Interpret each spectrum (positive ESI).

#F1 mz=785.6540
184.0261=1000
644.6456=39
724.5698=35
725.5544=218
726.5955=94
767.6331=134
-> Tentative composition C45H90N2O6P+. It comes off at 22.4 min.

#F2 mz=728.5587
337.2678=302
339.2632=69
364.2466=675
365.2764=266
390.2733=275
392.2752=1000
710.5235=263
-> Tentative composition C41H79NO7P+. This scan alone may not settle the call. It comes off at 22.2 min.

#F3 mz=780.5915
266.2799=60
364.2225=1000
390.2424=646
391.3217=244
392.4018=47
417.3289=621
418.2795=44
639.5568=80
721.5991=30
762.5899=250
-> Tentative composition C45H83NO7P+. Likely class: Glycerophospholipids. Confidence 0.78. It comes off at 22.7 min.
Peak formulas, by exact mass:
- 390.2424 C26H32NO2+
- 391.3217 C25H43O3+

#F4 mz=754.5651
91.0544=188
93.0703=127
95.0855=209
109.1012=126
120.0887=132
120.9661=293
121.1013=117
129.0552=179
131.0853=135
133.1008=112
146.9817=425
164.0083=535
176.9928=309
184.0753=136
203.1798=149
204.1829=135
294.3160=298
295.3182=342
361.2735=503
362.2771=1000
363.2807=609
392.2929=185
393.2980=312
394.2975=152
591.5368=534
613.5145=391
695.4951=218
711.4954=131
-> Fragments with one fitting formula: 131.0853 C10H11+, 129.0552 C6H9O3+, 121.1013 C9H13+, 109.1012 C8H13+, 95.0855 C7H11+, 93.0703 C7H9+, 91.0544 C7H7+. Possible markers: 91.0544 (benzyl or tropylium). It comes off at 22.0 min.

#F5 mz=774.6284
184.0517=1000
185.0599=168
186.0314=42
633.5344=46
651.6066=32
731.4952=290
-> Tentative composition C44H87NO7P+. The selected precursor is its M+2 isotope peak. Confidence 0.50. It comes off at 21.9 min.

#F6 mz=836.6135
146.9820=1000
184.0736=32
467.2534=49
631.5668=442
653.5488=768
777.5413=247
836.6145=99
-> Likely formula C46H88NO8P ([M+Na]+, ion C46H88NNaO8P+). Likely class: Glycerophospholipids. This scan alone may not settle the call. Confidence 0.81. It comes off at 22.3 min.
Peak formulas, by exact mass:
- 146.9820 C2H5NaO4P+
- 467.2534 C23H41NaO6P+
- 631.5668 C41H75O4+
- 777.5413 C43H79NaO8P+ (loss of C3H9N)
- 836.6145 C46H88NNaO8P+ (precursor)

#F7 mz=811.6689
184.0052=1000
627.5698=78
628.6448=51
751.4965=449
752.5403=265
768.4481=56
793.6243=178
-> Tentative composition C47H92N2O6P+. This scan alone may not settle the call. Some main peaks are unassigned, so the spectrum may be mixed. It comes off at 22.6 min.

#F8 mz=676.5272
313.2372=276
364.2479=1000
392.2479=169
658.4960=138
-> Tentative composition C37H75NO7P+. This scan alone may not settle the call. Confidence 0.80. It comes off at 21.8 min.
Peak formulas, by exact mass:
- 313.2372 C18H33O4+
- 364.2479 C21H34NO4+

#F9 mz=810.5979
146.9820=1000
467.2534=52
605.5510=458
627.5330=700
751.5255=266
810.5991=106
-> Tentative composition C44H86NNaO8P+. This scan alone may not settle the call. Confidence 0.87. It comes off at 22.3 min.
Peak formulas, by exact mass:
- 146.9820 C2H5NaO4P+
- 467.2534 C23H41NaO6P+
- 605.5510 C39H73O4+
- 627.5330 C39H72NaO4+
- 751.5255 C41H77NaO8P+ (loss of C3H9N)
- 810.5991 C44H86NNaO8P+ (precursor)

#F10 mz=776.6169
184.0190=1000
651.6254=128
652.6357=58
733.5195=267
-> Tentative composition C43H87NO8P+. This scan alone may not settle the call. Some main peaks are unassigned, so the spectrum may be mixed. It comes off at 22.4 min.

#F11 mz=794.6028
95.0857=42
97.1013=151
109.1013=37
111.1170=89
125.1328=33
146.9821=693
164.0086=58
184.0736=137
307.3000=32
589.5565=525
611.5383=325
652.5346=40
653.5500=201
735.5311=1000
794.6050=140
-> A weak lead: PC O-36:2, C44H86NO7P, [M+Na]+. Confidence 0.64. It comes off at 21.8 min.
Peak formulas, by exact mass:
- 95.0857 C7H11+
- 97.1013 C7H13+
- 111.1170 C8H15+
- 146.9821 C2H5NaO4P+
- 164.0086 C2H8NNaO4P+
- 589.5565 C39H73O3+
- 611.5383 C39H72NaO3+
- 735.5311 C41H77NaO7P+ (loss of C3H9N)
- 794.6050 C44H86NNaO7P+ (precursor)

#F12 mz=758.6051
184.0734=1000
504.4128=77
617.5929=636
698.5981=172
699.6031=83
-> Tentative composition C43H85NO7P+. Likely class: Glycerophospholipids. Confidence 0.74. It comes off at 22.0 min.
Peak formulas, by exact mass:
- 184.0734 C5H15NO4P+

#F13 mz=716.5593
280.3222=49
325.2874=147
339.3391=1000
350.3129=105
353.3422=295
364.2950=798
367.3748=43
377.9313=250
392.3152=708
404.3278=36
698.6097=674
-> Tentative composition C40H79NO7P+. This scan alone may not settle the call. It comes off at 22.6 min.

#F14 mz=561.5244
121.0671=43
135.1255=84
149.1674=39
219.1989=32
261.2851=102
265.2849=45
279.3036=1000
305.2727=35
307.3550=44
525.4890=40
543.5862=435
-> Tentative composition C37H69O3+. This scan alone may not settle the call. It comes off at 21.9 min.

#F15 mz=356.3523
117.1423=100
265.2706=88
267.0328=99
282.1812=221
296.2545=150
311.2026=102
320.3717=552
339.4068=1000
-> Tentative composition C22H46NO2+. Some main peaks are unassigned, so the spectrum may be mixed. It comes off at 22.4 min.

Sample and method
Source: Homo sapiens
Instrument: LTQ Orbitrap Velos
Run details: strain: HEK293T; material: cells; time: 48 h; treatment: viral protein orf10 plasmid
Dataset: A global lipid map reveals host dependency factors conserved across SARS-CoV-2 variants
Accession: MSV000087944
